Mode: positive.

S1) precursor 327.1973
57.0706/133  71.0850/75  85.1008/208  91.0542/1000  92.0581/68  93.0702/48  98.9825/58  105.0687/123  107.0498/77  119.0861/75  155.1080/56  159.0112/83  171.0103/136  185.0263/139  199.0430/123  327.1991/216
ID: Ion C18H31O3S+, likely [M+H]+ of C18H30O3S; structure open. Class: Benzene and substituted derivatives. Confidence 0.99. Eluted at 9.2 min.
Fragment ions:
57.0706 = C4H9+
71.0850 = C5H11+
85.1008 = C6H13+
91.0542 = C7H7+
93.0702 = C7H9+
105.0687 = C8H9+
107.0498 = C7H7O+
119.0861 = C9H11+
159.0112 = C6H7O3S+
171.0103 = C7H7O3S+
185.0263 = C8H9O3S+
199.0430 = C9H11O3S+
327.1991 = precursor
Possible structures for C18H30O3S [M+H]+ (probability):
Dodecylbenzenesulfonic acid, CCCCCCCCCCCCc1ccc(S(=O)(=O)O)cc1: 30%
4-dodecan-3-ylbenzenesulfonic acid, CCCCCCCCCC(CC)c1ccc(S(=O)(=O)O)cc1: 17%
4-dodecan-6-ylbenzenesulfonic acid, CCCCCCC(CCCCC)c1ccc(S(=O)(=O)O)cc1: 5%
4-dodecan-5-ylbenzenesulfonic acid, CCCCCCCC(CCCC)c1ccc(S(=O)(=O)O)cc1: 3%
4-(2-methylundecan-2-yl)benzenesulfonic acid, CCCCCCCCCC(C)(C)c1ccc(S(=O)(=O)O)cc1: 3%
something else: 42%

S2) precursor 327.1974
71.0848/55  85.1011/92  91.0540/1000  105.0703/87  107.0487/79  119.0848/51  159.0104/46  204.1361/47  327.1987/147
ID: Ion C18H31O3S+, likely [M+H]+ of C18H30O3S; structure open. Confidence 0.70. Eluted at 9.3 min.
Fragment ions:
71.0848 = C5H11+
85.1011 = C6H13+
91.0540 = C7H7+
105.0703 = C8H9+
107.0487 = C7H7O+
119.0848 = C9H11+
159.0104 = C6H7O3S+
327.1987 = precursor
Possible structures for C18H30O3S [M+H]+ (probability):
2-dodecylbenzenesulfonic acid, CCCCCCCCCCCCc1ccccc1S(=O)(=O)O: 14%
something else: 86%

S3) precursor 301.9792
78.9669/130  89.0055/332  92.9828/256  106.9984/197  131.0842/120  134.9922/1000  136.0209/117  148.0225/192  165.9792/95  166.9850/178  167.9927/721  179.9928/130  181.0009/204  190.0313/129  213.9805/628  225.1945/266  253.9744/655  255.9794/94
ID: Candidate ion formulas, none certain: C10H8NO6S2+ 0.12. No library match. Eluted at 9.3 min.

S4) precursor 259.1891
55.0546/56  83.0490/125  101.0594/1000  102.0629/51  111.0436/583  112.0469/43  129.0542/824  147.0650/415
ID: Likely Mono(2-ethylhexyl) adipate, CCCCC(CC)COC(=O)CCCCC(=O)O or a close isomer (C14H26O4, [M+H]+). Confidence 0.82. Eluted at 9.3 min.
Fragment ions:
55.0546 = C4H7+
83.0490 = C5H7O+
101.0594 = C5H9O2+
111.0436 = C6H7O2+
129.0542 = C6H9O3+
147.0650 = C6H11O4+
Possible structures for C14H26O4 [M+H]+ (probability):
Mono(2-ethylhexyl) adipate, CCCCC(CC)COC(=O)CCCCC(=O)O: 40%
Diisobutyl adipate, CC(C)COC(=O)CCCCC(=O)OCC(C)C: 4%
something else: 56%

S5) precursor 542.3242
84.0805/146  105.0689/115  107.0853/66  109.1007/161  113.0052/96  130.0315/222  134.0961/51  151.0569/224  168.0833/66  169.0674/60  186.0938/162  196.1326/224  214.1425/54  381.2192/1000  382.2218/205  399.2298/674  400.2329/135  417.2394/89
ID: Small ions: 134.0961 C9H12N+, 109.1007 C8H13+, 107.0853 C8H11+, 84.0805 C5H10N+. Candidate ion formulas, none certain: C27H48N3O6S+ 0.15. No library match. Eluted at 9.3 min.

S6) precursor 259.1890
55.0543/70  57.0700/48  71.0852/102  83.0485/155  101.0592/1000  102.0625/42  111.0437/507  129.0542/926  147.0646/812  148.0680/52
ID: Likely Mono(2-ethylhexyl) adipate, CCCCC(CC)COC(=O)CCCCC(=O)O or a close isomer (C14H26O4, [M+H]+). Class: Fatty Acyls. Confidence 0.83. Eluted at 9.3 min.
Fragment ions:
55.0543 = C4H7+
57.0700 = C4H9+
71.0852 = C5H11+
83.0485 = C5H7O+
101.0592 = C5H9O2+
111.0437 = C6H7O2+
129.0542 = C6H9O3+
147.0646 = C6H11O4+
Possible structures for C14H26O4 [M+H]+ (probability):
Mono(2-ethylhexyl) adipate, CCCCC(CC)COC(=O)CCCCC(=O)O: 40%
Diisobutyl adipate, CC(C)COC(=O)CCCCC(=O)OCC(C)C: 4%
something else: 56%

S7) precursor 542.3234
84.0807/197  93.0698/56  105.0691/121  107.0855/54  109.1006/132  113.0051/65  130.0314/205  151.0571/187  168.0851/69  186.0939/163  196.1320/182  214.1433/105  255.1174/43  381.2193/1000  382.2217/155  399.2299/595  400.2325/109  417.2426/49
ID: Small ions: 109.1006 C8H13+, 107.0855 C8H11+, 105.0691 C8H9+, 93.0698 C7H9+, 84.0807 C5H10N+. Candidate ion formulas, none certain: C27H48N3O6S+ 0.15. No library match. Eluted at 9.3 min.

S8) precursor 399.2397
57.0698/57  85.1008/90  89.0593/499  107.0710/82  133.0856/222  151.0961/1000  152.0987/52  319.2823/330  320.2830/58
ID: Tentatively 2-[2-(2-dodecoxyethoxy)ethoxy]ethyl hydrogen sulfate, CCCCCCCCCCCCOCCOCCOCCOS(=O)(=O)O or a related isomer (C18H38O7S, [M+H]+). Class: Organic sulfuric acids and derivatives. Confidence 0.60. Eluted at 9.4 min.
Fragment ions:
57.0698 = C4H9+
85.1008 = C6H13+
89.0593 = C4H9O2+
107.0710 = C4H11O3+
133.0856 = C6H13O3+
151.0961 = C6H15O4+
319.2823 = C18H39O4+ (SO3 lost)
Possible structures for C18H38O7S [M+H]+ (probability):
2-[2-(2-dodecoxyethoxy)ethoxy]ethyl hydrogen sulfate, CCCCCCCCCCCCOCCOCCOCCOS(=O)(=O)O: 60%
something else: 40%

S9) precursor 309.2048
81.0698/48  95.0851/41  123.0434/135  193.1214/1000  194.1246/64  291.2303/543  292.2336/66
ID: Best ion formula, uncertain: C18H29O4+. Confidence 0.79. Eluted at 9.4 min.
Fragment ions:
81.0698 = C6H9+
95.0851 = C7H11+
123.0434 = C7H7O2+
193.1214 = C12H17O2+

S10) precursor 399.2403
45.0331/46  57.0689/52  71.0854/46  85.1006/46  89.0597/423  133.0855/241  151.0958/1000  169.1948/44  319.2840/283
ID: Tentatively 2-[2-(2-dodecoxyethoxy)ethoxy]ethyl hydrogen sulfate, CCCCCCCCCCCCOCCOCCOCCOS(=O)(=O)O or a related isomer (C18H38O7S, [M+H]+). Confidence 0.60. Eluted at 9.4 min.
Fragment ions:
45.0331 = C2H5O+
57.0689 = C4H9+
71.0854 = C5H11+
85.1006 = C6H13+
89.0597 = C4H9O2+
133.0855 = C6H13O3+
151.0958 = C6H15O4+
169.1948 = C12H25+
319.2840 = C18H39O4+ (SO3 lost)
Possible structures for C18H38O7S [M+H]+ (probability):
2-[2-(2-dodecoxyethoxy)ethoxy]ethyl hydrogen sulfate, CCCCCCCCCCCCOCCOCCOCCOS(=O)(=O)O: 60%
something else: 40%

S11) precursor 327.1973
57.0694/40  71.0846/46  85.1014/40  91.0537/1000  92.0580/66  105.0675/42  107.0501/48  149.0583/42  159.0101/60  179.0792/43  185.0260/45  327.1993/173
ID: Likely Dodecylbenzenesulfonic acid, CCCCCCCCCCCCc1ccc(S(=O)(=O)O)cc1 or a close isomer (C18H30O3S, [M+H]+). Class: Benzene and substituted derivatives. This scan alone may not settle the call. Confidence 0.80. Eluted at 9.4 min.
Fragment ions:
57.0694 = C4H9+
71.0846 = C5H11+
85.1014 = C6H13+
91.0537 = C7H7+
149.0583 = C9H9O2+
159.0101 = C6H7O3S+
185.0260 = C8H9O3S+
327.1993 = precursor
Possible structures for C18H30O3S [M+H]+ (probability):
Dodecylbenzenesulfonic acid, CCCCCCCCCCCCc1ccc(S(=O)(=O)O)cc1: 80%
something else: 20%

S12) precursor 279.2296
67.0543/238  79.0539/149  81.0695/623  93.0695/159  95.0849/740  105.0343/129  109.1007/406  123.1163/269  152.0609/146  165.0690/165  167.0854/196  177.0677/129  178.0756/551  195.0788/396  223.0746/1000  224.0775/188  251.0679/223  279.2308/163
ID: Composition C18H31O2+; not identified further. Eluted at 9.4 min.

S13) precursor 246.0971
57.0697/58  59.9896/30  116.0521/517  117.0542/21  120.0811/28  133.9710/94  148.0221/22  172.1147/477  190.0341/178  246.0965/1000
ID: Neutral losses: C4H8 to 190.0341. Candidate ion formulas, none certain: C11H20NOS2+ 0.82. If right, neutral C11H19NOS2, [M+H]+. Under C11H20NOS2+: fragments: 190.0341 C7H12NOS2+, 172.1147 C9H18NS+, 120.0811 C8H10N+, 116.0521 C5H10NS+, 59.9896 CH2NS+, 57.0697 C4H9+. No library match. Eluted at 9.5 min.

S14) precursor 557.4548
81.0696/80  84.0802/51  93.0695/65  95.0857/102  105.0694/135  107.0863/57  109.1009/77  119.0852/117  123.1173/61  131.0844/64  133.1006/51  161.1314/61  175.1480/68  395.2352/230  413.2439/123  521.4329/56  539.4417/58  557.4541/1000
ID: Neutral losses: 2 H2O to 521.4329. Small ions: 133.1006 C10H13+, 123.1173 C9H15+, 119.0852 C9H11+, 109.1009 C8H13+, 107.0863 C8H11+, 105.0694 C8H9+, 95.0857 C7H11+, 93.0695 C7H9+, 84.0802 C5H10N+, 81.0696 C6H9+. Formula: undetermined. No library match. Eluted at 9.6 min.

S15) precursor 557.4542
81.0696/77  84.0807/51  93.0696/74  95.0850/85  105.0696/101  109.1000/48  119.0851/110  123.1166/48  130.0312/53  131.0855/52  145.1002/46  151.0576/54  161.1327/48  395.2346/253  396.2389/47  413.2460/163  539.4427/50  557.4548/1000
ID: Neutral losses: H2O to 539.4427. Small ions: 161.1327 C12H17+, 145.1002 C11H13+, 131.0855 C10H11+, 123.1166 C9H15+, 119.0851 C9H11+, 105.0696 C8H9+, 95.0850 C7H11+, 93.0696 C7H9+, 84.0807 C5H10N+, 81.0696 C6H9+. Formula: undetermined. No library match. Eluted at 9.6 min.

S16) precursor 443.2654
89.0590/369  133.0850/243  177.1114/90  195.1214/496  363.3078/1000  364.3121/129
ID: Likely CCCCCCCCCCCCOCCOCCOCCOCCOS(=O)(=O)O or a close isomer (C20H42O8S, [M+H]+). Class: Organic sulfuric acids and derivatives. Confidence 0.72. Eluted at 9.6 min.
Fragment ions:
89.0590 = C4H9O2+
133.0850 = C6H13O3+
177.1114 = C8H17O4+
195.1214 = C8H19O5+
363.3078 = C20H43O5+ (SO3 lost)
Possible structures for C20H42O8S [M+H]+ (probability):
CCCCCCCCCCCCOCCOCCOCCOCCOS(=O)(=O)O: 72%
something else: 28%

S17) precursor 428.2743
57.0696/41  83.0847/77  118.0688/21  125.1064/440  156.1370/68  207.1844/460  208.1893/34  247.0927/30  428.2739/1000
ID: Small ions: 125.1064 C7H13N2+, 83.0847 C6H11+, 57.0696 C4H9+. Formula: undetermined. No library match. Eluted at 9.6 min.

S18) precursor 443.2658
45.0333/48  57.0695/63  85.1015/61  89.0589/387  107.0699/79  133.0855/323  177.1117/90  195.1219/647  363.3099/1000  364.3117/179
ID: Likely CCCCCCCCCCCCOCCOCCOCCOCCOS(=O)(=O)O or a close isomer (C20H42O8S, [M+H]+). Confidence 0.72. Eluted at 9.6 min.
Fragment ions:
45.0333 = C2H5O+
57.0695 = C4H9+
85.1015 = C6H13+
89.0589 = C4H9O2+
107.0699 = C4H11O3+
133.0855 = C6H13O3+
177.1117 = C8H17O4+
195.1219 = C8H19O5+
363.3099 = C20H43O5+ (SO3 lost)
Possible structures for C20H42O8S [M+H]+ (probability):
CCCCCCCCCCCCOCCOCCOCCOCCOS(=O)(=O)O: 72%
something else: 28%

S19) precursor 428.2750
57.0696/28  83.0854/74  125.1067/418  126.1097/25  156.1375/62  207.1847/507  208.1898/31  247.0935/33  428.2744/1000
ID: Small ions: 125.1067 C7H13N2+, 83.0854 C6H11+, 57.0696 C4H9+. Candidate ion formulas, none certain: C21H38N3O6+ 0.12. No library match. Eluted at 9.6 min.

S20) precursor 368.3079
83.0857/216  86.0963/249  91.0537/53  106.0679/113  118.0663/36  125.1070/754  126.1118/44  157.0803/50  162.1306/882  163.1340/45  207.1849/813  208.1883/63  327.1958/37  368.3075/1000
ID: Small ions: 125.1070 C7H13N2+, 91.0537 C7H7+, 86.0963 C5H12N+, 83.0857 C6H11+. Candidate ion formulas, none certain: C21H42N3S+ 0.32. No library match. Eluted at 9.7 min.

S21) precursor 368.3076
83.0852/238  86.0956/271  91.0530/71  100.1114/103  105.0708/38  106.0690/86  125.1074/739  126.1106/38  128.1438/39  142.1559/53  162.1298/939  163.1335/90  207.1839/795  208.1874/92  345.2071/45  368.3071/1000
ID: Candidate ion formulas, none certain: C21H42N3S+ 0.71. Under C21H42N3S+: main product ions: 207.1839 C13H23N2+, 162.1298 C8H20NS+, 128.1438 C8H18N+, 125.1074 C7H13N2+, 106.0690 C4H12NS+, 105.0708 C8H9+, 100.1114 C6H14N+, 91.0530 C7H7+, 86.0956 C5H12N+, 83.0852 C6H11+. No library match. Eluted at 9.7 min.

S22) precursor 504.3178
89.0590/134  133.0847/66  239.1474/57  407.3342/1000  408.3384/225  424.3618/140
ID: Tentatively C12-alkyl-5-ethoxy-sulfate, CCCCCCCCCCCCOCCOCCOCCOCCOCCOS(=O)(=O)O or a related isomer (C22H46O9S, [M+NH4]+). This scan alone may not settle the call. Confidence 0.57. Eluted at 9.8 min.
Fragment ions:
89.0590 = C4H9O2+
133.0847 = C6H13O3+
407.3342 = C22H47O6+ (H3NO3S lost)
Possible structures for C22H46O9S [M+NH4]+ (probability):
C12-alkyl-5-ethoxy-sulfate, CCCCCCCCCCCCOCCOCCOCCOCCOCCOS(=O)(=O)O: 57%
something else: 43%

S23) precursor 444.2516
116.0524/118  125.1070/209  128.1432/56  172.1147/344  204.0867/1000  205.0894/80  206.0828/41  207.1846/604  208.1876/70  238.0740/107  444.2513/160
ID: Small ions: 128.1432 C8H18N+, 125.1070 C7H13N2+. Candidate ion formulas, none certain: C21H38N3O5S+ 0.27. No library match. Eluted at 9.8 min.

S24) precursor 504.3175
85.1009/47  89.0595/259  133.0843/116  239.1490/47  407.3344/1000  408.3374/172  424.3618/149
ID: Likely C12-alkyl-5-ethoxy-sulfate, CCCCCCCCCCCCOCCOCCOCCOCCOCCOS(=O)(=O)O or a close isomer (C22H46O9S, [M+NH4]+). Confidence 0.70. Eluted at 9.8 min.
Fragment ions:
85.1009 = C6H13+
89.0595 = C4H9O2+
133.0843 = C6H13O3+
239.1490 = C10H23O6+
407.3344 = C22H47O6+ (H3NO3S lost)
Possible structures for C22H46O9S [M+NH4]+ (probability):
C12-alkyl-5-ethoxy-sulfate, CCCCCCCCCCCCOCCOCCOCCOCCOCCOS(=O)(=O)O: 70%
something else: 30%

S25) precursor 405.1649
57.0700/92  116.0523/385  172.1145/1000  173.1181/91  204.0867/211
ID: Small ions: 57.0700 C4H9+. Candidate ion formulas, none certain: C21H29N2O2S2+ 0.30. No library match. Eluted at 9.8 min.

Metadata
Organism or sample type: Streptomyces sp. BRA-346
Instrument: ESI-qQTOF Impact II
Sample: medium: A1 medium; treatment: procaine; dose: 100 uM
Dataset: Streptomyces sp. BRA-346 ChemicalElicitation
